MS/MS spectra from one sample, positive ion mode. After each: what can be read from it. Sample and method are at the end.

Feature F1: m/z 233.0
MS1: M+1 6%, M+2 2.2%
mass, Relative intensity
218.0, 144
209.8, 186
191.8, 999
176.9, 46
Likely inorganic or metal-containing ion. A better scan would help confirm this. RT = 3.9 min CE 35.

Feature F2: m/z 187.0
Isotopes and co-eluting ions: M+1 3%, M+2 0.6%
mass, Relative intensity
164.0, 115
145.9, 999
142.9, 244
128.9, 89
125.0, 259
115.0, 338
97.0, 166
Likely inorganic or metal-containing ion. RT = 3.8 min CE 35.

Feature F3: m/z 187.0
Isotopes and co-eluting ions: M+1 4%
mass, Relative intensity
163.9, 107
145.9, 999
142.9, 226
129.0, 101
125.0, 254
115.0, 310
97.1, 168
Likely inorganic or metal-containing ion. A better scan would help confirm this. RT = 3.8 min CE 35.

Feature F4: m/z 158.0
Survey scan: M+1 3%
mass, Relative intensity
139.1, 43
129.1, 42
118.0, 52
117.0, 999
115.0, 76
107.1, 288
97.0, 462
Likely inorganic or metal-containing ion. A better scan would help confirm this. RT = 3.8 min CE 35.

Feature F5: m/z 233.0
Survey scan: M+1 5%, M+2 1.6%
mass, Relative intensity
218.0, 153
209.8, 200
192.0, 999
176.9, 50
Likely inorganic or metal-containing ion. RT = 3.8 min CE 35.

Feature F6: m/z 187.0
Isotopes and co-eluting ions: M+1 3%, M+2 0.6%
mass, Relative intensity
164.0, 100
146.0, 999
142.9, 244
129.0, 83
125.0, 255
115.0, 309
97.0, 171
Likely inorganic or metal-containing ion. A better scan would help confirm this. RT = 3.9 min CE 35.

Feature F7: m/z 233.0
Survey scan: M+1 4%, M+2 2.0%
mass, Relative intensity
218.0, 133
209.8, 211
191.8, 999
Likely inorganic or metal-containing ion. A better scan would help confirm this. RT = 3.8 min CE 35.

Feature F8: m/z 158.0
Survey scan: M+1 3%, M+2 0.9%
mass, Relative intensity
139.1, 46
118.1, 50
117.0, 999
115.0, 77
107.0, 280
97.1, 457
Likely inorganic or metal-containing ion. A better scan would help confirm this. RT = 3.8 min CE 35.

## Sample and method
Listed for the study as a whole: Physcomitrium patens, blank sample
Instrument: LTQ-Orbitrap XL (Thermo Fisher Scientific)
This injection: strain: Gransden; organism: Physcomitrium patens; tissue: gametophore; treatment: 18O treatment
Project: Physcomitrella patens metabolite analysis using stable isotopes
